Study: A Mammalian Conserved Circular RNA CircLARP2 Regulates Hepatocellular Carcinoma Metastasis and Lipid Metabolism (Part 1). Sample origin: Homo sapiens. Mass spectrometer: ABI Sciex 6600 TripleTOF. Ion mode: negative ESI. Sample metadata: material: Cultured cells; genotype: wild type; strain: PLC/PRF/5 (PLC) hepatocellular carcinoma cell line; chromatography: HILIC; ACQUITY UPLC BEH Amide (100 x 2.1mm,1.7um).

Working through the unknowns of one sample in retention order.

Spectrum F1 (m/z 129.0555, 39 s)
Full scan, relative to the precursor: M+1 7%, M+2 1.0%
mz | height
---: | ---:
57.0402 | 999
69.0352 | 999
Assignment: Composition C6H9O3-; not identified further. A better scan would help confirm this. (p = 0.97).
Assigned peaks: 69.0352 = C4H5O- loss of C2H4O2

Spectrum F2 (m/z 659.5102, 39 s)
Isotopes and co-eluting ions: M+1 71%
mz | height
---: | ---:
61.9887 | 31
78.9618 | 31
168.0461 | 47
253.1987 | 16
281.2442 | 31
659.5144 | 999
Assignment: Tentative composition C36H72N2O6P-. A better scan would help confirm this. (p = 0.77).
Assigned peaks: 168.0461 = C11H6NO- | 659.5144 = C36H72N2O6P- precursor

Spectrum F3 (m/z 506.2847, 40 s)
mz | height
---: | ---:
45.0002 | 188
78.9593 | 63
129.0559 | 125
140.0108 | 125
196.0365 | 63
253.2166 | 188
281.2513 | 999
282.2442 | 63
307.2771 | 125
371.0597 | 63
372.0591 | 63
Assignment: Composition C24H45NO8P-; not identified further. A better scan would help confirm this.

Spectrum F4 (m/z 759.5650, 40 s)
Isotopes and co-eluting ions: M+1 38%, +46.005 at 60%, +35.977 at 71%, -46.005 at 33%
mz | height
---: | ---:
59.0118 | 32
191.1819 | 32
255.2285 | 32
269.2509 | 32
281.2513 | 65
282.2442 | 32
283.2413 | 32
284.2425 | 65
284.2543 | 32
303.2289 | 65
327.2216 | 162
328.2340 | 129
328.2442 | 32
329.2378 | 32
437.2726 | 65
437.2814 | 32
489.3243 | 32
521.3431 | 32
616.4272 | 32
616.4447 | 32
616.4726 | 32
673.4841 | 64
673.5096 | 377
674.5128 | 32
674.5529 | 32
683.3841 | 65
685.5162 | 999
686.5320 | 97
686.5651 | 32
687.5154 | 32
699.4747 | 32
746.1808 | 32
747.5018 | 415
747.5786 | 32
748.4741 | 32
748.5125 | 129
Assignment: Tentative composition C41H80N2O8P-. (p = 0.80).
Assigned peaks: 303.2289 = C15H31N2O4- | 673.4841 = C37H70O8P- loss of C4H10N2 | 673.5096 = C40H70N2O4P- loss of CH10O4 | 685.5162 = C39H74O7P- loss of C2H6N2O

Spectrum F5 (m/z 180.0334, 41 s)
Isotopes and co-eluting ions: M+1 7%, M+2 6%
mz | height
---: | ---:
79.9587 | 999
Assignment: C5H10NO4S-; most likely C5H11NO4S as [M-H]-. No structure assigned. A better scan would help confirm this. (p = 0.92).
Chance of each structure for C5H11NO4S [M-H]-: Acamprosate, CC(=O)NCCCS(=O)(=O)O 0.13 | CC(C)C(N)C(=O)S(=O)(=O)O (in silico) 0.12 | diethylamino(oxo)methanesulfonic acid, CCN(CC)C(=O)S(=O)(=O)O 0.06 | something else 0.69

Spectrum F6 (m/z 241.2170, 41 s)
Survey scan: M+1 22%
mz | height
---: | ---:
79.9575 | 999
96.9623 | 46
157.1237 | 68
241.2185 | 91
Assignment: Tentative composition C15H29O2-. A better scan would help confirm this. Some main peaks are unassigned, so the spectrum may be mixed.

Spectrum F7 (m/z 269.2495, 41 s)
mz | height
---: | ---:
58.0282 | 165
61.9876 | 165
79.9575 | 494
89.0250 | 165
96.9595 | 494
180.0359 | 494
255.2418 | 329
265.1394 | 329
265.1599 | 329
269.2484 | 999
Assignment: Composition C17H33O2-; not identified further. A better scan would help confirm this. Some main peaks are unassigned, so the spectrum may be mixed.

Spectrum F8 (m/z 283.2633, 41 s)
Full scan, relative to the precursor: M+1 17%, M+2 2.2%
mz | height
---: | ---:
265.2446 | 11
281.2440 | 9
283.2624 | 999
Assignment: Tentative composition C18H35O2-. A better scan would help confirm this.

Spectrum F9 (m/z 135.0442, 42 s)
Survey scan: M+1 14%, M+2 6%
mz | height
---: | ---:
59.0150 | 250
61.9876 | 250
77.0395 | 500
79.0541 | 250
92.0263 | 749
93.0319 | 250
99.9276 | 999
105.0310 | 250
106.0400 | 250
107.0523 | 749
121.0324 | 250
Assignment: Composition C8H7O2-; not identified further.

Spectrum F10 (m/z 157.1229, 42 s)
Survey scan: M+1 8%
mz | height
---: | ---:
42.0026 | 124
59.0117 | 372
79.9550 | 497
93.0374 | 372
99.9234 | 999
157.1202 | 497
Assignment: C9H17O2-; most likely C9H18O2 as [M-H]-. No structure assigned. Some main peaks are unassigned, so the spectrum may be mixed.

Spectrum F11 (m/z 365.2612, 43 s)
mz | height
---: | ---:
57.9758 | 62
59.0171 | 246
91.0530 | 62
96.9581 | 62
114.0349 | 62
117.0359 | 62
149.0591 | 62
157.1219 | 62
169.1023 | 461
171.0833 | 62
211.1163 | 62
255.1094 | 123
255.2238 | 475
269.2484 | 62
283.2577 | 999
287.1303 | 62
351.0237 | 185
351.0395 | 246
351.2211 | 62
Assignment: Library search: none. Formula candidates: C22H38O2P-, score 0.14. Fragments with one fitting formula: 169.1023 C13H13-.

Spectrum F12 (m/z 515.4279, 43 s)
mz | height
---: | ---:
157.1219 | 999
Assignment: Tentative composition C30H59O6-. A better scan would help confirm this.

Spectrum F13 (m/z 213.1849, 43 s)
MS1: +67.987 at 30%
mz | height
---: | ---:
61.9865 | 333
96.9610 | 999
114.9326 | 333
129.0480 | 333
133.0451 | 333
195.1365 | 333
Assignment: Tentative composition C13H25O2-. A better scan would help confirm this. Some main peaks are unassigned, so the spectrum may be mixed.

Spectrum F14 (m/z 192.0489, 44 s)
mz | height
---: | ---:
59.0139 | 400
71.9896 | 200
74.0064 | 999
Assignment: C10H10NOS-; most likely C10H11NOS as [M-H]-. No structure assigned. Class: Benzene and substituted derivatives. A better scan would help confirm this. (p = 0.90).
Assigned peaks: 74.0064 = C2H4NS-
Chance of each structure for C10H11NOS [M-H]-: N-ethanethioyl-2-phenylacetamide, CC(=S)NC(=O)Cc1ccccc1 0.18 | O=C(Cc1ccccc1)NC=CS (in silico) 0.09 | something else 0.73

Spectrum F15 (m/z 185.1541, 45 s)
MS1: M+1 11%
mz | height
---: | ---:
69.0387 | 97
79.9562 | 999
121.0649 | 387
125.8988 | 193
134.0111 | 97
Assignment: C11H21O2-; most likely C11H22O2 as [M-H]-. No structure assigned. Some main peaks are unassigned, so the spectrum may be mixed.

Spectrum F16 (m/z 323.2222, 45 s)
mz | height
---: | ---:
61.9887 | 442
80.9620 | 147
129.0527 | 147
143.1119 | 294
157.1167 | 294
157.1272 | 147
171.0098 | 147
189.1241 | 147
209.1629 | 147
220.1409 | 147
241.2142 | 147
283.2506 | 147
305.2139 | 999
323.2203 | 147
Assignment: Tentative composition C19H31O4-. Some main peaks are unassigned, so the spectrum may be mixed.
